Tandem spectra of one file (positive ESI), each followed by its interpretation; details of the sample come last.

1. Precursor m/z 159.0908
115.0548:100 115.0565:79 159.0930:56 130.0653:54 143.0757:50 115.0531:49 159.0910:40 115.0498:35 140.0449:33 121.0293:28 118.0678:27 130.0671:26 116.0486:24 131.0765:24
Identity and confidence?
Tentative composition C10H11N2+. This scan alone may not settle the call.

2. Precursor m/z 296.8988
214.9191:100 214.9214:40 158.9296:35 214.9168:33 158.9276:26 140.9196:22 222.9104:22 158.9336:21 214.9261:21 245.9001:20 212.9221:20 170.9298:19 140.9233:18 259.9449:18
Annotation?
Reads as inorganic or metal-containing ion.

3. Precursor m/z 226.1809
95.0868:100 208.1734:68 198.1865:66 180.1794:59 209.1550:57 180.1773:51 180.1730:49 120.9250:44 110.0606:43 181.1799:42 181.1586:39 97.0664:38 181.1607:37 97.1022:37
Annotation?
Tentative composition C13H24NO2+.
Fragment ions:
  209.1550: C13H21O2+
  198.1865: C12H24NO+
  181.1586: C12H21O+
  180.1730: C12H22N+
  110.0606: C6H8NO+
  97.1022: C7H13+
  97.0664: C6H9O+
  95.0868: C7H11+

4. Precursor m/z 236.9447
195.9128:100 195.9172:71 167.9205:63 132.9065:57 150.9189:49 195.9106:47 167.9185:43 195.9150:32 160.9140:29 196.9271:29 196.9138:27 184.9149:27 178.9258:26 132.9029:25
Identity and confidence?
Reads as inorganic or metal-containing ion.

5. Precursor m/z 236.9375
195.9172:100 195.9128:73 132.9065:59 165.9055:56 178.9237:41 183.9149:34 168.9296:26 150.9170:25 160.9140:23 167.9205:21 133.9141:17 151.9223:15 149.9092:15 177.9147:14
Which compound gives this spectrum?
Reads as inorganic or metal-containing ion. This scan alone may not settle the call.

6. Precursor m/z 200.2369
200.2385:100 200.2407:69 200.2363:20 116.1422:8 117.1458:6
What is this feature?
Tentative composition C13H30N+. This scan alone may not settle the call.
Fragment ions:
  200.2385: C13H30N+ (precursor)
  200.2363: C13H30N+ (precursor)
  116.1422: C7H18N+

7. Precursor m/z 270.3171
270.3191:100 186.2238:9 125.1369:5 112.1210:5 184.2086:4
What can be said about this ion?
Tentative composition C18H40N+. This scan alone may not settle the call.

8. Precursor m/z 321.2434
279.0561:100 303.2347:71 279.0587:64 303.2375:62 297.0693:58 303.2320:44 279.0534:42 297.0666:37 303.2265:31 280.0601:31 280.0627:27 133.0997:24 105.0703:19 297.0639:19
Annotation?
Tentative composition C20H33O3+. Some main peaks are unassigned, so the spectrum may be mixed.

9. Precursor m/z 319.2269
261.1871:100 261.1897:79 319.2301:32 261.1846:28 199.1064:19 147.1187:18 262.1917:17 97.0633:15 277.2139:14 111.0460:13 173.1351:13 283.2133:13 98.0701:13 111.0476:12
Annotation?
Tentative composition C20H31O3+.

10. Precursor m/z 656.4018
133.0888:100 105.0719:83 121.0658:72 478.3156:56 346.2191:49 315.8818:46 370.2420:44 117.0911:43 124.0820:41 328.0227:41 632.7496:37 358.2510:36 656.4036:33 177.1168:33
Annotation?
Tentative composition C34H58NO11+.

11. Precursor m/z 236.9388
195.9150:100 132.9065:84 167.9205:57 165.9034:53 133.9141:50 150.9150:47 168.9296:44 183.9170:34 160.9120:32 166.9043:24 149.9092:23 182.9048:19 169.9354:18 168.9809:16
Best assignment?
Reads as inorganic or metal-containing ion.

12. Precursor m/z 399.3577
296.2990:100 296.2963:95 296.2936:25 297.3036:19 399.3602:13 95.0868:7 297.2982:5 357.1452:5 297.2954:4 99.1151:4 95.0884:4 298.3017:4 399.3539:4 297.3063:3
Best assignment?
Tentative composition C23H47N2O3+.
Fragment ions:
  399.3602: C23H47N2O3+ (precursor)
  399.3539: C23H47N2O3+ (precursor)
  296.2963: C19H38NO+
  296.2936: C19H38NO+
  95.0868: C7H11+

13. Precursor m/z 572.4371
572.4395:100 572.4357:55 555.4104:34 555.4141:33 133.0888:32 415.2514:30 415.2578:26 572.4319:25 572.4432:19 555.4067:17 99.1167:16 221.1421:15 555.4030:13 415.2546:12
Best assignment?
Tentative composition C28H62NO10+.
Fragment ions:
  572.4432: C28H62NO10+ (precursor)
  572.4395: C28H62NO10+ (precursor)
  572.4357: C28H62NO10+ (precursor)
  572.4319: C28H62NO10+ (precursor)
  555.4141: C28H59O10+
  555.4104: C28H59O10+
  555.4067: C28H59O10+
  415.2578: C18H39O10+
  415.2546: C18H39O10+
  415.2514: C18H39O10+
  99.1167: C7H15+

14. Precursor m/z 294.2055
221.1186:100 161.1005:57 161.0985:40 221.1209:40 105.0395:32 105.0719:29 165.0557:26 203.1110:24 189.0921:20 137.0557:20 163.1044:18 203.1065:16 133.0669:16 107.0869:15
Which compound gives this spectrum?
Tentative composition C17H28NO3+. Some main peaks are unassigned, so the spectrum may be mixed.

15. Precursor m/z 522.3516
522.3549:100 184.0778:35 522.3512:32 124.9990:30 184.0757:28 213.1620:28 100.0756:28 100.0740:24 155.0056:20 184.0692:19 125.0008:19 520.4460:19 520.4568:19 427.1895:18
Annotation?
Tentative composition C26H53NO7P+.

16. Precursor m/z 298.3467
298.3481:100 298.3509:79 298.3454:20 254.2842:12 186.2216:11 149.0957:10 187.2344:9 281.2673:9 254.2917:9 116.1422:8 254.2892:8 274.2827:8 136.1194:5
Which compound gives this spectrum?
Tentative composition C20H44N+.

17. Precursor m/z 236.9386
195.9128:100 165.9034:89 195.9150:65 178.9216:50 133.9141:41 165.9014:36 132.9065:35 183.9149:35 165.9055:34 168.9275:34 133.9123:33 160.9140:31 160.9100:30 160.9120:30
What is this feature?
Reads as inorganic or metal-containing ion.

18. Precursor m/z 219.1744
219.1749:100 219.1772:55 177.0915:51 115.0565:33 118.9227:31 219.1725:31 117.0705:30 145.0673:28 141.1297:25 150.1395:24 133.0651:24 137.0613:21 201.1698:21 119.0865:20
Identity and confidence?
Tentative composition C15H23O+.

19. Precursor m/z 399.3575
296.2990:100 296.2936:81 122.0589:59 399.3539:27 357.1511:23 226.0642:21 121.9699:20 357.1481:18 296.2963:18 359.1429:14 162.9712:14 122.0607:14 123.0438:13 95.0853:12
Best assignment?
Tentative composition C23H47N2O3+.

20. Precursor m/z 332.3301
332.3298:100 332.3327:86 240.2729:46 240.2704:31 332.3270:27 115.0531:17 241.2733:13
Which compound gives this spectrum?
Tentative composition C23H42N+.

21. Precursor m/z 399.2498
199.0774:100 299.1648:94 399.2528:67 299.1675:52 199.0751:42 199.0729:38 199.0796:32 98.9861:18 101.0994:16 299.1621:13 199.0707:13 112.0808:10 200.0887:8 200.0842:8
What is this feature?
Tentative composition C18H40O7P+. Some main peaks are unassigned, so the spectrum may be mixed.

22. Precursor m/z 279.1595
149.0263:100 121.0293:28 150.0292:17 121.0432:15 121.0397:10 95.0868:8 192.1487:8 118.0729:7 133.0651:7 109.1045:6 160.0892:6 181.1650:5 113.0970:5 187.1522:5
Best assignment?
Tentative composition C16H23O4+. Some main peaks are unassigned, so the spectrum may be mixed.

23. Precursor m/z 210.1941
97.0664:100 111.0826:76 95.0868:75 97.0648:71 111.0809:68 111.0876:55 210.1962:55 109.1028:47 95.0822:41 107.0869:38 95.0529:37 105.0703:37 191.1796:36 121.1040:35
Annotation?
Tentative composition C14H25O+. What was isolated is the M+1 isotope of that ion.

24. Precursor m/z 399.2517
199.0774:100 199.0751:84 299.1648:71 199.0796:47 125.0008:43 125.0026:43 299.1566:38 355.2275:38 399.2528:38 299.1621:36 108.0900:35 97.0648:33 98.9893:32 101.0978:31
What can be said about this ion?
Tentative composition C18H40O7P+.

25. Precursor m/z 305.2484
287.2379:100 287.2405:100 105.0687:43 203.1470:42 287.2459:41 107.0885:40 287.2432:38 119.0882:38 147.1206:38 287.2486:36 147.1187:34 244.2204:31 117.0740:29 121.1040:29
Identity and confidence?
Tentative composition C20H33O2+. Some main peaks are unassigned, so the spectrum may be mixed.

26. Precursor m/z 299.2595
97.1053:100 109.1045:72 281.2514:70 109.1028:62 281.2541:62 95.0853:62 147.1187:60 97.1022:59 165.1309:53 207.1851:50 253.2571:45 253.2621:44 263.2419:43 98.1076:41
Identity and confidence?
Tentative composition C18H35O3+. Some main peaks are unassigned, so the spectrum may be mixed.

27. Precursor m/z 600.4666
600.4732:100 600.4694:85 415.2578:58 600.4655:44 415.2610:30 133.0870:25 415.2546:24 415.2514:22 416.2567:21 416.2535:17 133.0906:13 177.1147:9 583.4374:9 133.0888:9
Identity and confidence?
Tentatively Polidocanol, CCCCCCCCCCCCOCCOCCOCCOCCOCCOCCOCCOCCOCCO or a related isomer (C30H62O10, [M+NH4]+).
Fragment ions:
  600.4732: C30H66NO10+ (precursor)
  600.4694: C30H66NO10+ (precursor)
  600.4655: C30H66NO10+ (precursor)
  583.4374: C30H63O10+
  415.2578: C18H39O10+
  415.2546: C18H39O10+
  415.2514: C18H39O10+

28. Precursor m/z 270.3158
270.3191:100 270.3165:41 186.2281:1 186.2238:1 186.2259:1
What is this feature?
Tentative composition C18H40N+. This scan alone may not settle the call.

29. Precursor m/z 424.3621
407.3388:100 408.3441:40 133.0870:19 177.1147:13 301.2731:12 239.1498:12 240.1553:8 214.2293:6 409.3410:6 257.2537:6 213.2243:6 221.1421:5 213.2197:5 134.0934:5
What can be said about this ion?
Tentatively Laureth-5, CCCCCCCCCCCCOCCOCCOCCOCCOCCO or a related isomer (C22H46O6, [M+NH4]+).
Fragment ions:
  407.3388: C22H47O6+
  239.1498: C10H23O6+
  213.2197: C14H29O+

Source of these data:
Instrument: timsTOF fleX
Sample: run type: blank; method: timsTOF fleX
Title: TIMSCONVERT Raw Data LC-TIMS-MS/MS MALDI-TIMS-qTOF-DD MAALDI-TIMS-qTOF-IMS
Keywords: timsconvert, penicillium, vibrio cholerae
Repository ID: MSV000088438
